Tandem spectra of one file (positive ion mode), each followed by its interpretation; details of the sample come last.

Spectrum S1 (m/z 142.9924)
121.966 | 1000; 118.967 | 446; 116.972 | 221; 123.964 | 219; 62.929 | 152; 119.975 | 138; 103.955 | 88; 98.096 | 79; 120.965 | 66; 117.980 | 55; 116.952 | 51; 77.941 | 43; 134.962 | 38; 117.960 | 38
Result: Reads as inorganic or metal-containing ion. Elutes at 7.8 min.

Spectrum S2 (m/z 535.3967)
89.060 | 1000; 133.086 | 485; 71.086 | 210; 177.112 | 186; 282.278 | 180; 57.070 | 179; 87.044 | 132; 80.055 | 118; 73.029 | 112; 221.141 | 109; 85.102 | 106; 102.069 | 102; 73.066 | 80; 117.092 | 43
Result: Small ions: 89.060 C4H9O2+, 87.044 C4H7O2+, 85.102 C6H13+, 73.066 C4H9O+, 73.029 C3H5O2+, 71.086 C5H11+, 57.070 C4H9+. No formula scored well. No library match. Elutes at 5.9 min.

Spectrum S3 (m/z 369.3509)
369.351 | 1000 [precursor]; 147.119 | 661; 161.132 | 582 [C12H17+]; 135.117 | 506 [C10H15+]; 95.085 | 497 [C7H11+]; 109.101 | 487 [C8H13+]; 81.070 | 326 [C6H9+]; 83.086 | 287 [C6H11+]; 149.133 | 231 [C11H17+]; 175.148 | 222 [C13H19+]; 123.117 | 220 [C9H15+]; 107.085 | 193 [C8H11+]; 97.101 | 189 [C7H13+]; 133.101 | 183 [C10H13+]
Result: Composition C27H45+; not identified further. Likely class: Steroids and steroid derivatives. Elutes at 7.6 min.
Candidates, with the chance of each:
- 0.18 Cholestan-3-One, CC(C)CCCC(C)C1CCC2C3CCC4CC(=O)CCC4(C)C3CCC12C as [M+H-H2O]+
- 0.07 5-beta-cholestan-3-beta,6-beta-diol, CC(C)CCCC(C)C1CCC2C3CC(O)C4CC(O)CCC4(C)C3CCC12C as [M+H-2H2O]+
- 0.06 5beta-cholestane-3alpha,7alpha-diol, CC(C)CCCC(C)C1CCC2C3C(O)CC4CC(O)CCC4(C)C3CCC12C as [M+H-2H2O]+
- 0.06 5alpha-Hydroxycholesterol, CC(C)CCCC(C)C1CCC2C3CCC4(O)CC(O)CCC4(C)C3CCC12C as [M+H-2H2O]+
- 0.05 CC(C)CCCC(C)C1CCC2C3CCC4CC(O)CC(O)C4(C)C3CCC12C as [M+H-2H2O]+
- 0.58 other

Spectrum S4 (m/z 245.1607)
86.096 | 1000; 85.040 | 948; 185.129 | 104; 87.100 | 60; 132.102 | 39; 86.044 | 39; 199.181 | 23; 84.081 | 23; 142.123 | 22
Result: Candidate ion formulas, none certain: C10H21N4O3+ 0.61. Top candidate: [M+H]+ of C10H20N4O3. Assuming C10H21N4O3+: main product ions: 185.129 C9H17N2O2+, 86.096 C5H12N+, 85.040 C3H5N2O+. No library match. Elutes at 1.8 min.

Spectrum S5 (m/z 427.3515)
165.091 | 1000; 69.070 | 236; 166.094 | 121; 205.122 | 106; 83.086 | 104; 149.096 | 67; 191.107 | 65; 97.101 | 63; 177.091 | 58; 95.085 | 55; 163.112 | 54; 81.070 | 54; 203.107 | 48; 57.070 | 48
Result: Small ions: 97.101 C7H13+, 95.085 C7H11+, 83.086 C6H11+, 81.070 C6H9+, 69.070 C5H9+. Candidate ion formulas, none certain: C24H47N2O4+ 0.50. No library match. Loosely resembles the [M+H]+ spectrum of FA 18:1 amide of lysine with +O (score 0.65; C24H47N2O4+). Elutes at 5.8 min.

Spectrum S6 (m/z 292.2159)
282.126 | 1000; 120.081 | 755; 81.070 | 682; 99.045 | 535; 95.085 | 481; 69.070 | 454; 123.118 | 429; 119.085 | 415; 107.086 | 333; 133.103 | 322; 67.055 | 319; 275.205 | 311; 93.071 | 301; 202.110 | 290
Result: Small ions: 81.070 C6H9+, 69.070 C5H9+, 67.055 C5H7+. No formula scored well. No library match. Elutes at 2.9 min.

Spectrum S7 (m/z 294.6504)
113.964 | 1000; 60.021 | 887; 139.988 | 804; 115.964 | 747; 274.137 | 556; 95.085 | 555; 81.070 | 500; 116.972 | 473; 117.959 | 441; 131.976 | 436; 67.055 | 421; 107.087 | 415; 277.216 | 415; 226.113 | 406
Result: Small ions: 81.070 C6H9+, 67.055 C5H7+. No formula scored well. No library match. Elutes at 4.2 min.

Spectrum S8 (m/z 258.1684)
104.107 | 1000 [C5H14NO+]; 86.096 | 756 [C5H12N+]; 143.118 | 170; 72.081 | 147 [C4H10N+]; 242.149 | 119; 125.000 | 103; 84.081 | 86 [C5H10N+]; 197.128 | 86; 84.044 | 85 [C4H6NO+]; 175.119 | 85; 105.110 | 71; 132.102 | 70 [C6H14NO2+]; 184.073 | 69; 129.102 | 66
Result: Ion formula probably C13H24NO4+. This spectrum alone may not be enough to confirm it. Elutes at 0.7 min.
Candidates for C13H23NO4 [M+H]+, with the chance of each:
- 0.26 4-oxo-4-(2,2,6,6-tetramethylpiperidin-4-yl)oxybutanoic acid, CC1(C)CC(OC(=O)CCC(=O)O)CC(C)(C)N1
- 0.74 other

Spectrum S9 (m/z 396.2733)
109.101 | 1000 [C8H13+]; 379.299 | 963; 159.117 | 599 [C12H15+]; 145.101 | 568 [C11H13+]; 271.205 | 516 [C19H27O+]; 81.070 | 499 [C6H9+]; 253.195 | 462 [C19H25+]; 107.086 | 444 [C8H11+]; 95.085 | 442 [C7H11+]; 272.126 | 425; 157.101 | 386 [C12H13+]; 121.103 | 350; 133.101 | 344 [C10H13+]; 171.117 | 332 [C13H15+]
Result: C22H38NO5+; most likely C22H34O5 as [M+NH4]+. No structure assigned. Elutes at 3.8 min.
Candidates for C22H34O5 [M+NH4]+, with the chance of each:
- 0.20 Pleuromutilin, C=CC1(C)CC(OC(=O)CO)C2(C)C(C)CCC3(CCC(=O)C32)C(C)C1O
- 0.07 COCOC1C(=O)C2CCC13CCC1C(C)(C(=O)OC)CCCC1(C)C3C2
- 0.05 COC1OC(OC)C2=C1CCC1C2(C)CCC2C(C)(C(=O)O)CCCC21C
- 0.03 C=C1CCC2C(C)(C(=O)O)CCCC2(C)C1CCC1=CC(OC)OC1OC
- 0.65 other

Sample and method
Source: Mus musculus
Mass spectrometer: Q-Exactive
Preparation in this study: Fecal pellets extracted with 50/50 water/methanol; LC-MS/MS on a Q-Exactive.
Material: feces
Cage: 8
Genotype: LDLR knockout
Latitude and longitude as deposited: 32.84 N, 117.26 W
Extract: 50/50 water/methanol
Medium: high-fat diet
Treatment: room air control
Time: collection 5
Dose: 6 weeks
Setting: On counter
Dataset: Mouse Fecal Metabolites
